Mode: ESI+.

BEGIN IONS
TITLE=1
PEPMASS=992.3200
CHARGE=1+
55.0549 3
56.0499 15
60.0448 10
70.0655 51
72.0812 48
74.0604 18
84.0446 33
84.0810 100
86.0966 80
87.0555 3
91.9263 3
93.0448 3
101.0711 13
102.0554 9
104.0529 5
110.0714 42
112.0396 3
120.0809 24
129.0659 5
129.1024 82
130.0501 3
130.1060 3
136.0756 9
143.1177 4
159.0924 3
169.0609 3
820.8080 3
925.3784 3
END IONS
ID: Fragments with one fitting formula: 136.0756 C8H10NO+, 129.1024 C6H13N2O+, 129.0659 C5H9N2O2+, 120.0809 C8H10N+, 110.0714 C5H8N3+, 102.0554 C4H8NO2+, 101.0711 C4H9N2O+, 86.0966 C5H12N+, 84.0810 C5H10N+, 84.0446 C4H6NO+, 74.0604 C3H8NO+, 72.0812 C4H10N+, 70.0655 C4H8N+, 60.0448 C2H6NO+, 56.0499 C3H6N+. tR 262 s.

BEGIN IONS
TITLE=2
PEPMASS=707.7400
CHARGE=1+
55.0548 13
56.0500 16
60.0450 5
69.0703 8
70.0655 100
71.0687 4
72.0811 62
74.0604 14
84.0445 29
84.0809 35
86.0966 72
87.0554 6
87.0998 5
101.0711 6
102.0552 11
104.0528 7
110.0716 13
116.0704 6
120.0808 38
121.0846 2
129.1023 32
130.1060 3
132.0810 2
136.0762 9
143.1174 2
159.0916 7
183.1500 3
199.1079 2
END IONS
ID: Fragments with one fitting formula: 159.0916 C10H11N2+, 136.0762 C8H10NO+, 129.1023 C6H13N2O+, 120.0808 C8H10N+, 116.0704 C5H10NO2+, 110.0716 C5H8N3+, 102.0552 C4H8NO2+, 101.0711 C4H9N2O+, 87.0554 C3H7N2O+, 86.0966 C5H12N+, 84.0809 C5H10N+, 84.0445 C4H6NO+, 74.0604 C3H8NO+, 72.0811 C4H10N+, 70.0655 C4H8N+, 69.0703 C5H9+, 60.0450 C2H6NO+, 56.0500 C3H6N+, 55.0548 C4H7+. Tentative formulas, best first: C46H95N2O2+ (93% of fragment height). tR 297 s.

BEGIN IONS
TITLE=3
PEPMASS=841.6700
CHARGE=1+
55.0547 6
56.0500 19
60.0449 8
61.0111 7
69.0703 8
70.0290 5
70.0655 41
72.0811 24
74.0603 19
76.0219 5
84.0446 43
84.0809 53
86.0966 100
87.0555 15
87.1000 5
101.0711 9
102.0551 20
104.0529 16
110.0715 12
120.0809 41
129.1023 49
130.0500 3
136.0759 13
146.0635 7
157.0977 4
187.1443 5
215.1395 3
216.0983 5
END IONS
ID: Fragments with one fitting formula: 136.0759 C8H10NO+, 129.1023 C6H13N2O+, 120.0809 C8H10N+, 110.0715 C5H8N3+, 102.0551 C4H8NO2+, 101.0711 C4H9N2O+, 87.0555 C3H7N2O+, 86.0966 C5H12N+, 84.0809 C5H10N+, 84.0446 C4H6NO+, 74.0603 C3H8NO+, 72.0811 C4H10N+, 70.0655 C4H8N+, 69.0703 C5H9+, 60.0449 C2H6NO+, 56.0500 C3H6N+, 55.0547 C4H7+. tR 315 s.

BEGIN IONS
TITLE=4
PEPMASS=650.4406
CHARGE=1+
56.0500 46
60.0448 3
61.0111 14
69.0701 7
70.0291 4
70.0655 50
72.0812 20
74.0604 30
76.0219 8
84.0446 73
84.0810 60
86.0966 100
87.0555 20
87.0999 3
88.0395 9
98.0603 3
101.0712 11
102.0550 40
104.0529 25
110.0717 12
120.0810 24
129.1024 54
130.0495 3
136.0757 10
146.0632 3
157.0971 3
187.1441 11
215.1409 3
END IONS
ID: Fragments with one fitting formula: 136.0757 C8H10NO+, 129.1024 C6H13N2O+, 120.0810 C8H10N+, 110.0717 C5H8N3+, 102.0550 C4H8NO2+, 101.0712 C4H9N2O+, 88.0395 C3H6NO2+, 87.0555 C3H7N2O+, 86.0966 C5H12N+, 84.0810 C5H10N+, 84.0446 C4H6NO+, 74.0604 C3H8NO+, 72.0812 C4H10N+, 70.0655 C4H8N+, 69.0701 C5H9+, 56.0500 C3H6N+. tR 248 s.

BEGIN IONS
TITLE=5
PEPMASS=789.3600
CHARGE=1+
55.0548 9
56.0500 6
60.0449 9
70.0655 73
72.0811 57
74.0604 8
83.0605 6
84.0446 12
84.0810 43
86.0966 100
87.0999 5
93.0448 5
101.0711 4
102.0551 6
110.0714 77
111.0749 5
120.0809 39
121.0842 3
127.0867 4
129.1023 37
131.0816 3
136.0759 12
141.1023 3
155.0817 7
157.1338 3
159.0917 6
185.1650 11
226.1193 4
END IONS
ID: Fragments with one fitting formula: 159.0917 C10H11N2+, 155.0817 C7H11N2O2+, 136.0759 C8H10NO+, 129.1023 C6H13N2O+, 120.0809 C8H10N+, 110.0714 C5H8N3+, 102.0551 C4H8NO2+, 86.0966 C5H12N+, 84.0810 C5H10N+, 84.0446 C4H6NO+, 83.0605 C4H7N2+, 74.0604 C3H8NO+, 72.0811 C4H10N+, 70.0655 C4H8N+, 60.0449 C2H6NO+, 56.0500 C3H6N+, 55.0548 C4H7+. tR 265 s.

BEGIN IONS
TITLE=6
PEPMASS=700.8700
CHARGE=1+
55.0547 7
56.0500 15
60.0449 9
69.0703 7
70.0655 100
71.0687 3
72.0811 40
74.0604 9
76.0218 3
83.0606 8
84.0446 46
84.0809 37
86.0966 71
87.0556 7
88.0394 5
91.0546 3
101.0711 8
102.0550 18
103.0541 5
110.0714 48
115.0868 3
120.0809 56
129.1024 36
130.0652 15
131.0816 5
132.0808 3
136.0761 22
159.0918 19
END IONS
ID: Fragments with one fitting formula: 159.0918 C10H11N2+, 136.0761 C8H10NO+, 131.0816 C5H11N2O2+, 130.0652 C9H8N+, 129.1024 C6H13N2O+, 120.0809 C8H10N+, 110.0714 C5H8N3+, 102.0550 C4H8NO2+, 101.0711 C4H9N2O+, 87.0556 C3H7N2O+, 86.0966 C5H12N+, 84.0809 C5H10N+, 84.0446 C4H6NO+, 83.0606 C4H7N2+, 74.0604 C3H8NO+, 72.0811 C4H10N+, 70.0655 C4H8N+, 69.0703 C5H9+, 60.0449 C2H6NO+, 56.0500 C3H6N+, 55.0547 C4H7+. tR 269 s.

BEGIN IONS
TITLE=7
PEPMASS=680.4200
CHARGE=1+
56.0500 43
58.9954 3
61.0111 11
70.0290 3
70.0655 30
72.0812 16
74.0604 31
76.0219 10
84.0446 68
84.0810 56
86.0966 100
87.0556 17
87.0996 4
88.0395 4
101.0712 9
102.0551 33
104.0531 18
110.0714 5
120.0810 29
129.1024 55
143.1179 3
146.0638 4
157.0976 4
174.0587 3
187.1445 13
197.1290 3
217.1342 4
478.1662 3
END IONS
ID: Fragments with one fitting formula: 129.1024 C6H13N2O+, 120.0810 C8H10N+, 110.0714 C5H8N3+, 102.0551 C4H8NO2+, 101.0712 C4H9N2O+, 87.0556 C3H7N2O+, 86.0966 C5H12N+, 84.0810 C5H10N+, 84.0446 C4H6NO+, 74.0604 C3H8NO+, 72.0812 C4H10N+, 70.0655 C4H8N+, 56.0500 C3H6N+. tR 263 s.

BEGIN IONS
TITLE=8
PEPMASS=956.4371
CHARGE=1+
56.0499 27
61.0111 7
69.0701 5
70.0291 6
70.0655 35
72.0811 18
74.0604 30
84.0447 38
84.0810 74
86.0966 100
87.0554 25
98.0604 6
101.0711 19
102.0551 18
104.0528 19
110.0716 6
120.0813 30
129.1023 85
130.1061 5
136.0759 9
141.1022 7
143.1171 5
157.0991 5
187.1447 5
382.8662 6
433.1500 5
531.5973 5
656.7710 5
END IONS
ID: Fragments with one fitting formula: 141.1022 C7H13N2O+, 136.0759 C8H10NO+, 129.1023 C6H13N2O+, 120.0813 C8H10N+, 110.0716 C5H8N3+, 102.0551 C4H8NO2+, 101.0711 C4H9N2O+, 98.0604 C5H8NO+, 87.0554 C3H7N2O+, 86.0966 C5H12N+, 84.0810 C5H10N+, 84.0447 C4H6NO+, 74.0604 C3H8NO+, 72.0811 C4H10N+, 70.0655 C4H8N+, 70.0291 C3H4NO+, 69.0701 C5H9+, 56.0499 C3H6N+. tR 259 s.

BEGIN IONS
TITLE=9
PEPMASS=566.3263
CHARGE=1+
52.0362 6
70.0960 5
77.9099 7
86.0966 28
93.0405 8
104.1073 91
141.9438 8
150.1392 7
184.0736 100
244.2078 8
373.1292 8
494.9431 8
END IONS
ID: Fragments with one fitting formula: 104.1073 C5H14NO+, 86.0966 C5H12N+. tR 351 s.

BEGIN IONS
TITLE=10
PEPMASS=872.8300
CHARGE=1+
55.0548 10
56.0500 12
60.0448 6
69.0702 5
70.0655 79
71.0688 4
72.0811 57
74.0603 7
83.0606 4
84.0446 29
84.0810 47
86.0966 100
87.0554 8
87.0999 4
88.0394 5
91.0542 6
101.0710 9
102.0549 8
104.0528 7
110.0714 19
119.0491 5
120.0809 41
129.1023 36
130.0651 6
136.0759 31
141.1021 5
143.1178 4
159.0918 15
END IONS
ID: Fragments with one fitting formula: 159.0918 C10H11N2+, 136.0759 C8H10NO+, 130.0651 C9H8N+, 129.1023 C6H13N2O+, 120.0809 C8H10N+, 110.0714 C5H8N3+, 102.0549 C4H8NO2+, 101.0710 C4H9N2O+, 91.0542 C7H7+, 87.0554 C3H7N2O+, 86.0966 C5H12N+, 84.0810 C5H10N+, 84.0446 C4H6NO+, 74.0603 C3H8NO+, 72.0811 C4H10N+, 70.0655 C4H8N+, 69.0702 C5H9+, 60.0448 C2H6NO+, 56.0500 C3H6N+, 55.0548 C4H7+. tR 283 s.

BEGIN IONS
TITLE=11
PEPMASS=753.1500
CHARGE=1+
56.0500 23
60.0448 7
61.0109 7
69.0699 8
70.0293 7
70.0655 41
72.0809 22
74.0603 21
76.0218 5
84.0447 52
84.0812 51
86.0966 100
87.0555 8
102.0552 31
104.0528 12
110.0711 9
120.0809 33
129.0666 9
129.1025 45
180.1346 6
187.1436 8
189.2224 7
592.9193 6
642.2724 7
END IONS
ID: Fragments with one fitting formula: 129.1025 C6H13N2O+, 120.0809 C8H10N+, 110.0711 C5H8N3+, 102.0552 C4H8NO2+, 87.0555 C3H7N2O+, 86.0966 C5H12N+, 84.0812 C5H10N+, 84.0447 C4H6NO+, 74.0603 C3H8NO+, 72.0809 C4H10N+, 70.0655 C4H8N+, 70.0293 C3H4NO+, 69.0699 C5H9+, 60.0448 C2H6NO+, 56.0500 C3H6N+. tR 376 s.

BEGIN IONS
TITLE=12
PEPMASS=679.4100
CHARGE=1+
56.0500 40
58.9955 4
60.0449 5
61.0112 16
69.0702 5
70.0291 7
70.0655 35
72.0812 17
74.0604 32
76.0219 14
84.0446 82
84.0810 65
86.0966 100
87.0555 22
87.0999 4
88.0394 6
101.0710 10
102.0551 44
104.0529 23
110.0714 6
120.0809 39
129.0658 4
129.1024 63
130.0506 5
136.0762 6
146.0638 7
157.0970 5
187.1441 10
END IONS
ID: Fragments with one fitting formula: 157.0970 C7H13N2O2+, 136.0762 C8H10NO+, 130.0506 C5H8NO3+, 129.1024 C6H13N2O+, 120.0809 C8H10N+, 110.0714 C5H8N3+, 102.0551 C4H8NO2+, 101.0710 C4H9N2O+, 88.0394 C3H6NO2+, 87.0555 C3H7N2O+, 86.0966 C5H12N+, 84.0810 C5H10N+, 84.0446 C4H6NO+, 74.0604 C3H8NO+, 72.0812 C4H10N+, 70.0655 C4H8N+, 70.0291 C3H4NO+, 69.0702 C5H9+, 56.0500 C3H6N+. tR 242 s.

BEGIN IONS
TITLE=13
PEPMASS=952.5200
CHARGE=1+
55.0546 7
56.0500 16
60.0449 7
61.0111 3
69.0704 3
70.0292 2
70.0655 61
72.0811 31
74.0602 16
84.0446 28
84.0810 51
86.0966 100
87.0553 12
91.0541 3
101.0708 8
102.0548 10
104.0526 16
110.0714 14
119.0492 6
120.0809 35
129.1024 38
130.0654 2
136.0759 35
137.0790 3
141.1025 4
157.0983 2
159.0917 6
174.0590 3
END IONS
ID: Fragments with one fitting formula: 159.0917 C10H11N2+, 136.0759 C8H10NO+, 129.1024 C6H13N2O+, 120.0809 C8H10N+, 110.0714 C5H8N3+, 102.0548 C4H8NO2+, 101.0708 C4H9N2O+, 87.0553 C3H7N2O+, 86.0966 C5H12N+, 84.0810 C5H10N+, 84.0446 C4H6NO+, 74.0602 C3H8NO+, 72.0811 C4H10N+, 70.0655 C4H8N+, 60.0449 C2H6NO+, 56.0500 C3H6N+, 55.0546 C4H7+. tR 331 s.

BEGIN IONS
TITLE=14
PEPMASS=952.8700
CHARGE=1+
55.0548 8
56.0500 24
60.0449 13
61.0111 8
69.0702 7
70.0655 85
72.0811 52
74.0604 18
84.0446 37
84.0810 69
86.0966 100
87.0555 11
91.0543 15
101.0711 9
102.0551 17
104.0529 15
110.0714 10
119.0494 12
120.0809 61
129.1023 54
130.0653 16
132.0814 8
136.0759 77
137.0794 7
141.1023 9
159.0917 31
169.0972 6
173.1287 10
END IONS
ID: Fragments with one fitting formula: 173.1287 C8H17N2O2+, 169.0972 C8H13N2O2+, 159.0917 C10H11N2+, 141.1023 C7H13N2O+, 136.0759 C8H10NO+, 132.0814 C9H10N+, 130.0653 C9H8N+, 129.1023 C6H13N2O+, 120.0809 C8H10N+, 110.0714 C5H8N3+, 102.0551 C4H8NO2+, 101.0711 C4H9N2O+, 91.0543 C7H7+, 87.0555 C3H7N2O+, 86.0966 C5H12N+, 84.0810 C5H10N+, 84.0446 C4H6NO+, 74.0604 C3H8NO+, 72.0811 C4H10N+, 70.0655 C4H8N+, 69.0702 C5H9+, 60.0449 C2H6NO+, 56.0500 C3H6N+, 55.0548 C4H7+. tR 281 s.

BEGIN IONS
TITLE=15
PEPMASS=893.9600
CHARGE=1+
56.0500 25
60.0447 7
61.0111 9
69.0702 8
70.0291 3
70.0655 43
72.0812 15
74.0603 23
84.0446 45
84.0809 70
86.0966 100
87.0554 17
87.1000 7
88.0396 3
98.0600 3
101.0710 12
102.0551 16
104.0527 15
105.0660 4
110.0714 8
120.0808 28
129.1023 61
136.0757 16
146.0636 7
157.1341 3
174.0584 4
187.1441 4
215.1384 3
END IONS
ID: Fragments with one fitting formula: 136.0757 C8H10NO+, 129.1023 C6H13N2O+, 120.0808 C8H10N+, 110.0714 C5H8N3+, 102.0551 C4H8NO2+, 101.0710 C4H9N2O+, 87.0554 C3H7N2O+, 86.0966 C5H12N+, 84.0809 C5H10N+, 84.0446 C4H6NO+, 74.0603 C3H8NO+, 72.0812 C4H10N+, 70.0655 C4H8N+, 69.0702 C5H9+, 60.0447 C2H6NO+, 56.0500 C3H6N+. tR 341 s.

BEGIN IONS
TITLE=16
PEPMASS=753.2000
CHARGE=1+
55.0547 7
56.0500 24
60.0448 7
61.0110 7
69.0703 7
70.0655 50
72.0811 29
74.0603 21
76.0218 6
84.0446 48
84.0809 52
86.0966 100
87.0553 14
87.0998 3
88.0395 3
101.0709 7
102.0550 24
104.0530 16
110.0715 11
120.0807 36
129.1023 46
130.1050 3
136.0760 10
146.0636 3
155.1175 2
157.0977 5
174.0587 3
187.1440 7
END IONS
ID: Fragments with one fitting formula: 157.0977 C7H13N2O2+, 136.0760 C8H10NO+, 129.1023 C6H13N2O+, 120.0807 C8H10N+, 110.0715 C5H8N3+, 102.0550 C4H8NO2+, 101.0709 C4H9N2O+, 87.0553 C3H7N2O+, 86.0966 C5H12N+, 84.0809 C5H10N+, 84.0446 C4H6NO+, 74.0603 C3H8NO+, 72.0811 C4H10N+, 70.0655 C4H8N+, 69.0703 C5H9+, 60.0448 C2H6NO+, 56.0500 C3H6N+, 55.0547 C4H7+. tR 298 s.

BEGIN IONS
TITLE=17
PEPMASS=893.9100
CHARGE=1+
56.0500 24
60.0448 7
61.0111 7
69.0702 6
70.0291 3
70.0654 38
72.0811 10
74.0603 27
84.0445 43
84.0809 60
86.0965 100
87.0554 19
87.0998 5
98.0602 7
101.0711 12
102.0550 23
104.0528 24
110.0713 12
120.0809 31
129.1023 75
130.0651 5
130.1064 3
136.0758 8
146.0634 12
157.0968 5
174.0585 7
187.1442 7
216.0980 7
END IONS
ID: Fragments with one fitting formula: 136.0758 C8H10NO+, 130.0651 C9H8N+, 129.1023 C6H13N2O+, 120.0809 C8H10N+, 110.0713 C5H8N3+, 102.0550 C4H8NO2+, 101.0711 C4H9N2O+, 98.0602 C5H8NO+, 87.0554 C3H7N2O+, 86.0965 C5H12N+, 84.0809 C5H10N+, 84.0445 C4H6NO+, 74.0603 C3H8NO+, 72.0811 C4H10N+, 70.0654 C4H8N+, 69.0702 C5H9+, 60.0448 C2H6NO+, 56.0500 C3H6N+. tR 718 s.

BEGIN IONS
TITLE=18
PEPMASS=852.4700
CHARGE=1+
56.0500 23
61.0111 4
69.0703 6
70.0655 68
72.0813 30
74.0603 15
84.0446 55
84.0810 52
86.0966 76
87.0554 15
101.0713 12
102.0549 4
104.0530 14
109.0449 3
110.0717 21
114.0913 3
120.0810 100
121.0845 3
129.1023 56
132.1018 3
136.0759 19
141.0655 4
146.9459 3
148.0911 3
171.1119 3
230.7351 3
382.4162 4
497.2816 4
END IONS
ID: Fragments with one fitting formula: 136.0759 C8H10NO+, 129.1023 C6H13N2O+, 120.0810 C8H10N+, 101.0713 C4H9N2O+, 87.0554 C3H7N2O+, 86.0966 C5H12N+, 84.0810 C5H10N+, 84.0446 C4H6NO+, 74.0603 C3H8NO+, 72.0813 C4H10N+, 70.0655 C4H8N+, 69.0703 C5H9+, 56.0500 C3H6N+. tR 262 s.

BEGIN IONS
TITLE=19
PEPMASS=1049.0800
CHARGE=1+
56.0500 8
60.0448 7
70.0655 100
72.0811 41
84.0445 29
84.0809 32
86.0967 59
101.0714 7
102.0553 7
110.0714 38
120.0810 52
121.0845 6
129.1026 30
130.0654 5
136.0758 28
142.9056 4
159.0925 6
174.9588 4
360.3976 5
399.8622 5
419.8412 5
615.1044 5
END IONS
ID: Fragments with one fitting formula: 159.0925 C10H11N2+, 136.0758 C8H10NO+, 130.0654 C9H8N+, 129.1026 C6H13N2O+, 120.0810 C8H10N+, 110.0714 C5H8N3+, 102.0553 C4H8NO2+, 101.0714 C4H9N2O+, 86.0967 C5H12N+, 84.0809 C5H10N+, 84.0445 C4H6NO+, 72.0811 C4H10N+, 70.0655 C4H8N+, 60.0448 C2H6NO+, 56.0500 C3H6N+. tR 317 s.

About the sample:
Sample origin: Mus musculus
Instrument: Q Exactive
This injection: extract: methanol-water (1:1); material: liver; method: reverse phase C18, positive ESI, Q Exactive
Project: ABX 3D Mouse Plates 1-16
MassIVE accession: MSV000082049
